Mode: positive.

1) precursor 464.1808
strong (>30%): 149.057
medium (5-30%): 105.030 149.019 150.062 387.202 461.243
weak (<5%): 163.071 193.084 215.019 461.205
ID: Ranked ion formulas (unconfirmed): C25H26N3O6+, score 0.10. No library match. tR 309 s.

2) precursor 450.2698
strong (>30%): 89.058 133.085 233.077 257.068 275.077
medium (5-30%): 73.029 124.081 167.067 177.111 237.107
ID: Fragments with one fitting formula: 89.058 C4H9O2+, 73.029 C3H5O2+. Formula: undetermined. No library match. tR 229 s.

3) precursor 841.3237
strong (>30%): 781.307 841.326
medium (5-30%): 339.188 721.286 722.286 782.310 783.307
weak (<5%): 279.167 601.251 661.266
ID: Mass differences fit C2H4O2 to 781.307, C6H12O6 to 661.266. Formula: undetermined. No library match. tR 343 s.

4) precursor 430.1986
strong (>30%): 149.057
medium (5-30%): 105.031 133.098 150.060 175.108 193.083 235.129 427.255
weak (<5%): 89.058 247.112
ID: Ranked ion formulas (unconfirmed): C22H28N3O6+, score 0.12. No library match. tR 286 s.

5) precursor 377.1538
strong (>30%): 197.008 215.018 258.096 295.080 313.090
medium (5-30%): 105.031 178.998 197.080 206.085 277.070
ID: Ranked ion formulas (unconfirmed): C15H25N2O9+, score 0.09. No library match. tR 278 s.

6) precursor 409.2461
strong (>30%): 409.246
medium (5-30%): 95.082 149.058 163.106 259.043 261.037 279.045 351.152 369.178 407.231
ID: Fragments with one fitting formula: 163.106 C6H15N2O3+. Formula: undetermined. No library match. tR 333 s.

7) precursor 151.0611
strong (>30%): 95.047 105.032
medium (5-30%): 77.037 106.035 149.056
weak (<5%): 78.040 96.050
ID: C6H7N4O+; most likely C6H6N4O as [M+H]+. No structure assigned. This scan alone may not settle the call. tR 361 s.

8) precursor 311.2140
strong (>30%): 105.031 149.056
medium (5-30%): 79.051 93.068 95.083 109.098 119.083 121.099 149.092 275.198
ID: Formula: undetermined. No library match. tR 328 s.

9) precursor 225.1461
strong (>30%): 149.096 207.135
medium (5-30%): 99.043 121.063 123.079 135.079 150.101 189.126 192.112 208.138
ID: The ion is C13H21O3+. This scan alone may not settle the call. tR 214 s.

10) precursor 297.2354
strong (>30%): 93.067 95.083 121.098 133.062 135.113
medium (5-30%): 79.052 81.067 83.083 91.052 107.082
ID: Formula: undetermined. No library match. tR 331 s.

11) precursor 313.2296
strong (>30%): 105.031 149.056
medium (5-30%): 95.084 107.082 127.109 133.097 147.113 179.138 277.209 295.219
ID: Mass differences fit H2O to 295.219, 2 H2O to 277.209. Formula: undetermined. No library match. tR 354 s.

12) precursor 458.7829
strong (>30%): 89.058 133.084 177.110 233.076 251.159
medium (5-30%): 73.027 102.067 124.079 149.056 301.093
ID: Fragments with one fitting formula: 89.058 C4H9O2+, 73.027 C3H5O2+. Formula: undetermined. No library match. tR 229 s.

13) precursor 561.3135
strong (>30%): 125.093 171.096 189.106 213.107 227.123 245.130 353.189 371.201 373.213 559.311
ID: Formula: undetermined. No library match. tR 333 s.

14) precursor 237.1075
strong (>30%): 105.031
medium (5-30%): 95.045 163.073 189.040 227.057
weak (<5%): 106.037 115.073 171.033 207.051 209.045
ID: Ranked ion formulas (unconfirmed): C8H17N2O6+, score 0.14. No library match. tR 288 s.

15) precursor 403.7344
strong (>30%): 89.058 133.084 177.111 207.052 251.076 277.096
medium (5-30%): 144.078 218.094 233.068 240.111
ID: Fragments with one fitting formula: 89.058 C4H9O2+. Formula: undetermined. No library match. tR 219 s.

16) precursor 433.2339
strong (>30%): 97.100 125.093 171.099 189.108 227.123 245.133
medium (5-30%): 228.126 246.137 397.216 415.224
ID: Mass differences fit H2O to 415.224, 2 H2O to 397.216. Fragments with one fitting formula: 97.100 C7H13+. Formula: undetermined. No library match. tR 289 s.

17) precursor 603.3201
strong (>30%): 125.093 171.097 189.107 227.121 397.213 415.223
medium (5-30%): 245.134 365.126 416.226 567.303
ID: Mass differences fit 2 H2O to 567.303. Formula: undetermined. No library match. tR 351 s.

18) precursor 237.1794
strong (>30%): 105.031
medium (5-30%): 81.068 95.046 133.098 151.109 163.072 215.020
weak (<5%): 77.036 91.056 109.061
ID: Ranked ion formulas (unconfirmed): C10H25N2O4+, score 0.11. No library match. tR 320 s.

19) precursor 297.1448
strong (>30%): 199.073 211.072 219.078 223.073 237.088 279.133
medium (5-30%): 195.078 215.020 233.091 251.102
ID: Mass differences fit H2O to 279.133, C2H6O to 251.102. Ranked ion formulas (unconfirmed): C14H21N2O5+, score 0.64. The first would be C14H20N2O5 as [M+H]+. Under C14H21N2O5+: assigned ions: 279.133 C14H19N2O4+, 251.102 C12H15N2O4+, 237.088 C11H13N2O4+, 233.091 C12H13N2O3+, 223.073 C10H11N2O4+, 219.078 C11H11N2O3+, 211.072 C9H11N2O4+, 199.073 C8H11N2O4+, 195.078 C9H11N2O3+. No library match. tR 226 s.

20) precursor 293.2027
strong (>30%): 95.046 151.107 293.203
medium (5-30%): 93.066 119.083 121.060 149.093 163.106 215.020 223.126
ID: Fragments with one fitting formula: 163.106 C6H15N2O3+. Formula: undetermined. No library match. tR 375 s.

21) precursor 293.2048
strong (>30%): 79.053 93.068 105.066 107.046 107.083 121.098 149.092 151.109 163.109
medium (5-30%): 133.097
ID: Ranked ion formulas (unconfirmed): C13H29N2O5+, score 0.54. The first would be C13H28N2O5 as [M+H]+. Under C13H29N2O5+: fragment formulas: 163.109 C6H15N2O3+, 151.109 C5H15N2O3+, 149.092 C5H13N2O3+, 133.097 C5H13N2O2+, 121.098 C4H13N2O2+, 107.083 C3H11N2O2+, 107.046 C2H7N2O3+, 105.066 C3H9N2O2+, 93.068 C2H9N2O2+, 79.053 C6H7+. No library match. tR 327 s.

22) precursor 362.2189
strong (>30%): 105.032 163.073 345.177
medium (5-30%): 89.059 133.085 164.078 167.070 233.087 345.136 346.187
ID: Fragments with one fitting formula: 89.059 C4H9O2+. Formula: undetermined. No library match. tR 217 s.

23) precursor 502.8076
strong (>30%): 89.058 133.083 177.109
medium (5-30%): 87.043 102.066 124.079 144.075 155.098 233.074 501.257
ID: Fragments with one fitting formula: 144.075 C5H10N3O2+, 87.043 C4H7O2+. Formula: undetermined. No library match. tR 234 s.

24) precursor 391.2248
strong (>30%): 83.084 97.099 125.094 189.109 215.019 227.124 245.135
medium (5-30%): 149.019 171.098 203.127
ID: Ion formula probably C20H33F2O5+. This scan alone may not settle the call. tR 267 s.

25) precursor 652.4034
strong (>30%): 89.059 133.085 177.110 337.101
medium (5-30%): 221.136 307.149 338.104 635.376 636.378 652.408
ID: The ion is C28H62NO15+. tR 208 s.

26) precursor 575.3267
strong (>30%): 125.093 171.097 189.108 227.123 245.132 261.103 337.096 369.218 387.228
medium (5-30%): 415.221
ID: Formula: undetermined. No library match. tR 344 s.

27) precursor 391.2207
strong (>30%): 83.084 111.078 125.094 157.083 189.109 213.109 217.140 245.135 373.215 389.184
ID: Ion formula probably C19H32N2NaO5+. Another ion of the same compound would help confirm this. tR 266 s.
Annotated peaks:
  373.215 = C19H30N2NaO4+ loss of H2O
  245.135 = C10H22NaO5+
  213.109 = C9H18NaO4+
  157.083 = C6H14NaO3+
  125.094 = C6H14NaO+
  111.078 = C5H12NaO+
  83.084 = C6H11+

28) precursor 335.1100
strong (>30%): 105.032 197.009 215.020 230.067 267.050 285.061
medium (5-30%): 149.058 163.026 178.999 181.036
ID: Reads as metal adduct ion. tR 223 s.

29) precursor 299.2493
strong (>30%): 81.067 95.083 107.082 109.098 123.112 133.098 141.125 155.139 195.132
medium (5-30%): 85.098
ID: Formula: undetermined. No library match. tR 373 s.

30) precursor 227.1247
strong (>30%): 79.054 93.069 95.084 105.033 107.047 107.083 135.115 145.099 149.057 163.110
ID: Ion formula probably C10H20NaO4+. This spectrum alone may not be enough to confirm it. tR 248 s.
Annotated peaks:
  163.110 = C9H16NaO+ loss of CH2O2 + H2O

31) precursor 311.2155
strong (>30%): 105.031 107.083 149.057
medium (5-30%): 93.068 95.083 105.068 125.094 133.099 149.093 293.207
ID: Mass differences fit H2O to 293.207. Formula: undetermined. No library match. tR 296 s.

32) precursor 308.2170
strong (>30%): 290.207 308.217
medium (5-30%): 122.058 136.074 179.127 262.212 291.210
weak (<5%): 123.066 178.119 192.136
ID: Mass differences fit H2O to 290.207, CH2O2 to 262.212. Formula: undetermined. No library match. tR 255 s.

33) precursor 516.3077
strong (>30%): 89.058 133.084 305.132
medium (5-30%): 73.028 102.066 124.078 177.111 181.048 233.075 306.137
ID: Fragments with one fitting formula: 89.058 C4H9O2+, 73.028 C3H5O2+. Formula: undetermined. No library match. tR 237 s.

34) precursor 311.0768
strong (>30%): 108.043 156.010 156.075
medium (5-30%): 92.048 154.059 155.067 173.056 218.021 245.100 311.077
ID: Likely Sulfadimethoxine, COc1cc(NS(=O)(=O)c2ccc(N)cc2)nc(OC)n1 (C12H14N4O4S, [M+H]+). Much of the strong signal is not assigned to this ion. tR 232 s.

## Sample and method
Organism or sample type: Homo sapiens
MS platform: maXis
Preparation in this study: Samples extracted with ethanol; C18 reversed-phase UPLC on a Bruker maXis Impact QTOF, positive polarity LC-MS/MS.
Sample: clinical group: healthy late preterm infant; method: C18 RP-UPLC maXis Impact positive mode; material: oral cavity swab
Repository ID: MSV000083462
